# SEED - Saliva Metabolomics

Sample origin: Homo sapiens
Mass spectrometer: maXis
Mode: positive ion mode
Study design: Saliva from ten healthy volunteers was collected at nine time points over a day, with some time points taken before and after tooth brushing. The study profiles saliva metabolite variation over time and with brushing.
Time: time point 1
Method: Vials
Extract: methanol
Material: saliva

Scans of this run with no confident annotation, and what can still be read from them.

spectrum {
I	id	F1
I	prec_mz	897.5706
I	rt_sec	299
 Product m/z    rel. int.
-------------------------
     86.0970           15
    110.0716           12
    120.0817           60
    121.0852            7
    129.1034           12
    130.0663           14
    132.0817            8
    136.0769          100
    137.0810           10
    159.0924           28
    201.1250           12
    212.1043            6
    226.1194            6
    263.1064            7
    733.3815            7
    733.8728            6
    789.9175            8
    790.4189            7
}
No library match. No formula scored well. By mass alone: 132.0817 C9H10N+, 130.0663 C9H8N+, 120.0817 C8H10N+, 86.0970 C5H12N+. Commonly read as 120.0817 (phenylalanine immonium), 86.0970 (leucine or isoleucine immonium), though other structures fit.

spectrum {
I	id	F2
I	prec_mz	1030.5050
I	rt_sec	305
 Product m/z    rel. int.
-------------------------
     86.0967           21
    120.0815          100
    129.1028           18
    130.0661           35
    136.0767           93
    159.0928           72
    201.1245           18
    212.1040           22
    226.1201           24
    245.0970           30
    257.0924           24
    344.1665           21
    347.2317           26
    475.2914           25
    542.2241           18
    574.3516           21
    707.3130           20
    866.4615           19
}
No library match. No formula scored well. By mass alone: 130.0661 C9H8N+, 120.0815 C8H10N+, 86.0967 C5H12N+. Commonly read as 130.0661 (indole methylene), 120.0815 (phenylalanine immonium), 86.0967 (leucine or isoleucine immonium), though other structures fit.

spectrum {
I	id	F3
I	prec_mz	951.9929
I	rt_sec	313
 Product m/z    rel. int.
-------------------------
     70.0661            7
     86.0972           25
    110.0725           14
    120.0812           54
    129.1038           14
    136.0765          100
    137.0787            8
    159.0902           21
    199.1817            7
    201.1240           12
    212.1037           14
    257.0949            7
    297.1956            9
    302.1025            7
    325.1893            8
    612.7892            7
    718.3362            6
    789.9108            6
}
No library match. No formula scored well. By mass alone: 86.0972 C5H12N+, 70.0661 C4H8N+. Commonly read as 86.0972 (leucine or isoleucine immonium), though other structures fit.

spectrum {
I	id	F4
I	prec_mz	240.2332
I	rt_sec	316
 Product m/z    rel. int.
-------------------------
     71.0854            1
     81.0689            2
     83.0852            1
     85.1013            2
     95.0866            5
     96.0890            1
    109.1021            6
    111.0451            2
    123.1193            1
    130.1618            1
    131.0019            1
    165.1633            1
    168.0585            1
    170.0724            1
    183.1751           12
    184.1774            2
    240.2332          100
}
Best ion formula, uncertain: C15H30NO+. (p = 0.60).
Peak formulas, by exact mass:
m/z 71.0854 C5H11+
m/z 81.0689 C6H9+
m/z 83.0852 C6H11+
m/z 85.1013 C6H13+
m/z 95.0866 C7H11+
m/z 109.1021 C8H13+
m/z 165.1633 C12H21+ (loss of C3H9NO)
m/z 183.1751 C12H23O+ (loss of C3H7N)
m/z 240.2332 precursor

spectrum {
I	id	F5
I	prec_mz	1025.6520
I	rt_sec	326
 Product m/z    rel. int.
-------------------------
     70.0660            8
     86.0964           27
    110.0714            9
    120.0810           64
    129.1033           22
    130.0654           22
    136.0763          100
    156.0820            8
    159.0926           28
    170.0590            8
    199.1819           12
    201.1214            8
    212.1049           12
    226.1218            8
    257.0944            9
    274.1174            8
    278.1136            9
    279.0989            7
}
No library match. No formula scored well. By mass alone: 156.0820 C11H10N+, 86.0964 C5H12N+, 70.0660 C4H8N+. Commonly read as 86.0964 (leucine or isoleucine immonium), though other structures fit.

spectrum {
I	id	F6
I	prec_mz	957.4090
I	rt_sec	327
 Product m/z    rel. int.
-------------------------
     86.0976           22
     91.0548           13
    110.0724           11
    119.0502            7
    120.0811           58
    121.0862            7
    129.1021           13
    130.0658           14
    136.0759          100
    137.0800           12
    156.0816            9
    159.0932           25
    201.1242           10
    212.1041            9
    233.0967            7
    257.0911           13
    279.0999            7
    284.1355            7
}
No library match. No formula scored well. By mass alone: 156.0816 C11H10N+, 130.0658 C9H8N+, 91.0548 C7H7+, 86.0976 C5H12N+. Commonly read as 86.0976 (leucine or isoleucine immonium), though other structures fit.

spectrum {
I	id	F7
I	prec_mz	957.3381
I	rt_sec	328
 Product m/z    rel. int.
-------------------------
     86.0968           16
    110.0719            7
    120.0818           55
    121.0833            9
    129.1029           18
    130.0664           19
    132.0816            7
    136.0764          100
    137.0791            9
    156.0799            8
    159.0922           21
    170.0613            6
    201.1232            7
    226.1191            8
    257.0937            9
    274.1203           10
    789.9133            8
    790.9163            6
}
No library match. No formula scored well. By mass alone: 132.0816 C9H10N+, 130.0664 C9H8N+, 120.0818 C8H10N+, 86.0968 C5H12N+. Commonly read as 130.0664 (indole methylene), 120.0818 (phenylalanine immonium), 86.0968 (leucine or isoleucine immonium), though other structures fit.

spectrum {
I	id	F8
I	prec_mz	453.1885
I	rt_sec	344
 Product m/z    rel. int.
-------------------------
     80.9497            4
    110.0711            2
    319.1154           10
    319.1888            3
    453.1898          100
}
Best ion formula, uncertain: C24H30NaO7+. (p = 0.55).
Peak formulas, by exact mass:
m/z 319.1154 C15H20NaO6+
m/z 453.1898 precursor

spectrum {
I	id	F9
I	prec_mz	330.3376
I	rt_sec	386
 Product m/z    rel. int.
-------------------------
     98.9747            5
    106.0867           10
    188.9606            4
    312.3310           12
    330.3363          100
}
Best ion formula, uncertain: C20H44NO2+.

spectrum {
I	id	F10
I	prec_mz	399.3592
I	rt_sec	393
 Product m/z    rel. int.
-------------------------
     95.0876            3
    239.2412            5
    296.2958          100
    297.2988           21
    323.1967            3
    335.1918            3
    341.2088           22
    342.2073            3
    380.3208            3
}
Best ion formula, uncertain: C23H47N2O3+. A better scan would help confirm this. (p = 0.69).
Peak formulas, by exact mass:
m/z 296.2958 C19H38NO+
Ranked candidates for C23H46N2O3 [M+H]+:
31% pendecamaine, CCCCCCCCCCCCCCCC(=O)NCCC[N+](C)(C)CC(=O)[O-]
69% not listed

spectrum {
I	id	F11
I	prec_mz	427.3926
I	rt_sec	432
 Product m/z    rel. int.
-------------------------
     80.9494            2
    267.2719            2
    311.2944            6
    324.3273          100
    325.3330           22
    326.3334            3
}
[M+H]+ of C25H50N2O3; a weak lead is carboxymethyl-dimethyl-[3-(octadecanoylamino)propyl]azanium, CCCCCCCCCCCCCCCCCC(=O)NCCC[N+](C)(C)CC(=O)[O-] or something close to it. (p = 0.69).
Peak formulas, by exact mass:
m/z 311.2944 C20H39O2+
m/z 324.3273 C21H42NO+
Ranked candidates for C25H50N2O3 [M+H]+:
69% carboxymethyl-dimethyl-[3-(octadecanoylamino)propyl]azanium, CCCCCCCCCCCCCCCCCC(=O)NCCC[N+](C)(C)CC(=O)[O-]
6% CC(C)CCCCCCCCCCCCCCC(=O)NCCC[N+](C)(C)CC(=O)[O-]
25% not listed

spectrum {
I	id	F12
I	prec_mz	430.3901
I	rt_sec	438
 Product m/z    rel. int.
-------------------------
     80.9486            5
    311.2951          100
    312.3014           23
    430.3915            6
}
Best ion formula, uncertain: C25H52NO4+. A better scan would help confirm this. (p = 0.85).
Peak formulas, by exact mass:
m/z 311.2951 C20H39O2+
m/z 430.3915 precursor

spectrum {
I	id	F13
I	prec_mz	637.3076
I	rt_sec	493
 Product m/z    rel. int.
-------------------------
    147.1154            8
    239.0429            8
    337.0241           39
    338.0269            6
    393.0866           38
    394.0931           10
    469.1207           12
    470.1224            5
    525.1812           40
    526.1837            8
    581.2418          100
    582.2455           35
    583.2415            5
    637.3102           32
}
Best ion formula, uncertain: C33H51O8P2+. (p = 0.58).
Peak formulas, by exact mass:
m/z 393.0866 C15H23O8P2+
m/z 469.1207 C21H27O8P2+
m/z 525.1812 C25H35O8P2+
m/z 581.2418 C29H43O8P2+ (loss of C4H8)
m/z 637.3102 precursor
Ranked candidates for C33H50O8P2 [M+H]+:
47% CC(C)(C)c1ccc(OP2(=O)OCC3(CO2)COP(=O)(Oc2ccc(C(C)(C)C)cc2C(C)(C)C)OC3)c(C(C)(C)C)c1
53% not listed

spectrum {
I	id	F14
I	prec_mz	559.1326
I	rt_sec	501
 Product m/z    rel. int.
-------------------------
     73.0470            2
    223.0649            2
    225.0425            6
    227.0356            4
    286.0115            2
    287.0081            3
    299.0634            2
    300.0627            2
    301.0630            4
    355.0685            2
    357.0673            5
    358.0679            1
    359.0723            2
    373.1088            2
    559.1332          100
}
Reads as siloxane background ion. A better scan would help confirm this. (p = 0.93)

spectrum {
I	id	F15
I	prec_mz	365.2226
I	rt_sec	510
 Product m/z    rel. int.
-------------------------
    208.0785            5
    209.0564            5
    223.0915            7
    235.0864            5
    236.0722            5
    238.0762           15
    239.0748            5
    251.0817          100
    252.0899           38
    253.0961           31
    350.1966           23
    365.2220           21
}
[M+H]+ of C23H28N2O2; a weak lead is 1-(methylamino)-4-(octylamino)anthracene-9,10-dione, CCCCCCCCNc1ccc(NC)c2c1C(=O)c1ccccc1C2=O or something close to it. (p = 0.52).
Peak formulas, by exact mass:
m/z 208.0785 C14H10NO+
m/z 235.0864 C15H11N2O+
m/z 236.0722 C15H10NO2+
m/z 251.0817 C15H11N2O2+
m/z 253.0961 C15H13N2O2+
m/z 365.2220 precursor
Ranked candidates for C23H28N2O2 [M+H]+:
35% 1-(methylamino)-4-(octylamino)anthracene-9,10-dione, CCCCCCCCNc1ccc(NC)c2c1C(=O)c1ccccc1C2=O
20% 1-(2-ethylhexylamino)-4-(methylamino)anthracene-9,10-dione, CCCCC(CC)CNc1ccc(NC)c2c1C(=O)c1ccccc1C2=O
45% not listed

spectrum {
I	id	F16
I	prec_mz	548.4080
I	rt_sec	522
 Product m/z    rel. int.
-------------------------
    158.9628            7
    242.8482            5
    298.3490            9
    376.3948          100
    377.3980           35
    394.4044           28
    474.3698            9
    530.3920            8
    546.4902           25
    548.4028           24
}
Likely the lipid LPE O-24:2 (C29H58NO6P, [M+H]+). (p = 0.79).
Peak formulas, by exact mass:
m/z 298.3490 C20H44N+
m/z 376.3948 C26H50N+
m/z 394.4044 C26H52NO+
m/z 474.3698 C26H53NO4P+ (loss of C3H6O2)

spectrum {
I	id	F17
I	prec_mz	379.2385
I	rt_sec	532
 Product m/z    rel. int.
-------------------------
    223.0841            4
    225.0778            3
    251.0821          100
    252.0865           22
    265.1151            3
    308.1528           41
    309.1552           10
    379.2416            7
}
[M+H]+ of C24H30N2O2; best candidate, uncertain: 1,4-bis(pentylamino)anthracene-9,10-dione, CCCCCNc1ccc(NCCCCC)c2c1C(=O)c1ccccc1C2=O. (p = 0.51).
Peak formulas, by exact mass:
m/z 251.0821 C15H11N2O2+
m/z 379.2416 precursor
Ranked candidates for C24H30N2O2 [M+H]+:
51% 1,4-bis(pentylamino)anthracene-9,10-dione, CCCCCNc1ccc(NCCCCC)c2c1C(=O)c1ccccc1C2=O
10% 1,4-bis(3-methylbutylamino)anthracene-9,10-dione, CC(C)CCNc1ccc(NCCC(C)C)c2c1C(=O)c1ccccc1C2=O
39% not listed

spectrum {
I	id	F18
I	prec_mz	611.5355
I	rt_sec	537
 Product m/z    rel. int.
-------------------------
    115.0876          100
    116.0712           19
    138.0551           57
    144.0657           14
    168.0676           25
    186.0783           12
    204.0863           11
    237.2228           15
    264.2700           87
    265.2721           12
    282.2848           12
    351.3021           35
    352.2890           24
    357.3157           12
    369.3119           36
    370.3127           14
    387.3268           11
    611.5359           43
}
Best ion formula, uncertain: C36H71N2O5+. (p = 0.69).
Peak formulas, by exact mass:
m/z 115.0876 C5H11N2O+
m/z 116.0712 C5H10NO2+
m/z 138.0551 C7H8NO2+
m/z 144.0657 C6H10NO3+
m/z 168.0676 C8H10NO3+
m/z 186.0783 C8H12NO4+
m/z 204.0863 C8H14NO5+
m/z 237.2228 C16H29O+
m/z 264.2700 C18H34N+
m/z 351.3021 C21H39N2O2+
m/z 352.2890 C21H38NO3+
m/z 357.3157 C20H41N2O3+
m/z 369.3119 C21H41N2O3+
m/z 387.3268 C21H43N2O4+
m/z 611.5359 precursor
Ranked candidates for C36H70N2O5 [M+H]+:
8% CCCCCCCCCCCCCC(CC(=O)NC(CCCN)C(=O)O)OC(=O)CCCCCCCCCCCC(C)C (in silico)
6% CC(C)CCCCCCCCCCCC(=O)OC(CCCCCCCCCCC(C)C)CC(=O)NC(CCCN)C(=O)O (in silico)
86% not listed

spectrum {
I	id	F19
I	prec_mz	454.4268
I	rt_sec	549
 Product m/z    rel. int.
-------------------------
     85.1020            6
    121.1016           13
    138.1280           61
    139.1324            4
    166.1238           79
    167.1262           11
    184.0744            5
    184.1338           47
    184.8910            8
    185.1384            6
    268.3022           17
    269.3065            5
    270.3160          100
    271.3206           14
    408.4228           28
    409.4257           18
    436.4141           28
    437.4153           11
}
[M+H]+ of C28H55NO3; a weak lead is 10-(octadecylamino)-10-oxodecanoic acid, CCCCCCCCCCCCCCCCCCNC(=O)CCCCCCCCC(=O)O or something close to it. (p = 0.69).
Peak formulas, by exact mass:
m/z 85.1020 C6H13+
m/z 121.1016 C9H13+
m/z 138.1280 C9H16N+
m/z 166.1238 C10H16NO+
m/z 184.1338 C10H18NO2+
m/z 268.3022 C18H38N+
m/z 270.3160 C18H40N+
m/z 408.4228 C27H54NO+ (loss of CH2O2)
m/z 436.4141 C28H54NO2+ (loss of H2O)
Ranked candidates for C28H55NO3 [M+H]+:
69% 10-(octadecylamino)-10-oxodecanoic acid, CCCCCCCCCCCCCCCCCCNC(=O)CCCCCCCCC(=O)O
31% not listed

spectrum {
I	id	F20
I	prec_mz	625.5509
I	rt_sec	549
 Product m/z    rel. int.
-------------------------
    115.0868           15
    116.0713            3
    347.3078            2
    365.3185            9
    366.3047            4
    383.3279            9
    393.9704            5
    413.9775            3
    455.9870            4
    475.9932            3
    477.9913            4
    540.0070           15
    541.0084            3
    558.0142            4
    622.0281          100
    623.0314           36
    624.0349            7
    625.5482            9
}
Ion formula C37H73N2O5+; adduct and structure open. Much of the strong signal is not assigned to this ion.

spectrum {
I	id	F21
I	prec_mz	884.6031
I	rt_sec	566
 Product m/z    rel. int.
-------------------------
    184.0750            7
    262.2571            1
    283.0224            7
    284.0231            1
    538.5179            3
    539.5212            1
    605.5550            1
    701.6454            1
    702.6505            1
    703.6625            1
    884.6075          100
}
Likely formula C48H86NO11P ([M+H]+, ion C48H87NO11P+). A better scan would help confirm this. (p = 0.72).
Peak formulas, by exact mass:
m/z 539.5212 C38H67O+
m/z 605.5550 C39H73O4+
m/z 703.6625 C46H87O4+
m/z 884.6075 precursor

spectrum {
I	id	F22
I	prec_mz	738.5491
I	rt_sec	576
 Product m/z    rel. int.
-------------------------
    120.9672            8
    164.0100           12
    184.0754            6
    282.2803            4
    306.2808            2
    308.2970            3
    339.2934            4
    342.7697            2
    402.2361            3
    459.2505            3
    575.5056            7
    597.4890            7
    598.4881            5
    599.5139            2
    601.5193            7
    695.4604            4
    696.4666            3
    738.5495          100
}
Likely formula C42H76NO7P ([M+H]+, ion C42H77NO7P+). A better scan would help confirm this. (p = 0.84).
Peak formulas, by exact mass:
m/z 164.0100 C4H7NO4P+
m/z 282.2803 C18H36NO+
m/z 306.2808 C20H36NO+
m/z 308.2970 C20H38NO+
m/z 459.2505 C23H40O7P+
m/z 575.5056 C37H67O4+
m/z 738.5495 precursor

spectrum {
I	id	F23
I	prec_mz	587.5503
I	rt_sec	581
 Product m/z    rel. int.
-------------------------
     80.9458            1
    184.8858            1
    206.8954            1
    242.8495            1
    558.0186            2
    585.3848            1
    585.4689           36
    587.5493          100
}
Ion formula C36H72N2NaO2+; adduct and structure open. Another ion of the same compound would help confirm this.

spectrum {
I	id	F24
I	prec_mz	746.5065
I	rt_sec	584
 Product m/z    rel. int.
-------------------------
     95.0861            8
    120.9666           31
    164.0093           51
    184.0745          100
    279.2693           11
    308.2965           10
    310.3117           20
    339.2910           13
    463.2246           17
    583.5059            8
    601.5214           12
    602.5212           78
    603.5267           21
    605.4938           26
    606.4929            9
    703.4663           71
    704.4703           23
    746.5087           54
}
Best ion formula, uncertain: C41H74NNaO7P+. (p = 0.77).
Peak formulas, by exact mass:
m/z 95.0861 C7H11+
m/z 164.0093 C2H8NNaO4P+
m/z 310.3117 C20H40NO+
m/z 463.2246 C23H37NaO6P+
m/z 703.4663 C39H69NaO7P+ (loss of C2H5N)
m/z 746.5087 precursor

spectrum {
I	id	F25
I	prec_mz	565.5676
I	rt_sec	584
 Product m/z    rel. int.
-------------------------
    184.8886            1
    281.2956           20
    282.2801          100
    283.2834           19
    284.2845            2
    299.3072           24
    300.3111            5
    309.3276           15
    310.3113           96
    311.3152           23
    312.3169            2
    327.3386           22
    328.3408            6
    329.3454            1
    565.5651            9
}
Likely N-[2-(hexadecanoylamino)ethyl]octadecanamide, CCCCCCCCCCCCCCCCCC(=O)NCCNC(=O)CCCCCCCCCCCCCCC or a close isomer (C36H72N2O2, [M+H]+). (p = 0.73).
Peak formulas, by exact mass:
m/z 281.2956 C18H37N2+
m/z 282.2801 C18H36NO+
m/z 299.3072 C18H39N2O+
m/z 309.3276 C20H41N2+
m/z 310.3113 C20H40NO+
m/z 327.3386 C20H43N2O+
m/z 565.5651 precursor
Ranked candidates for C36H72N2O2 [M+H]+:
73% N-[2-(hexadecanoylamino)ethyl]octadecanamide, CCCCCCCCCCCCCCCCCC(=O)NCCNC(=O)CCCCCCCCCCCCCCC
27% not listed
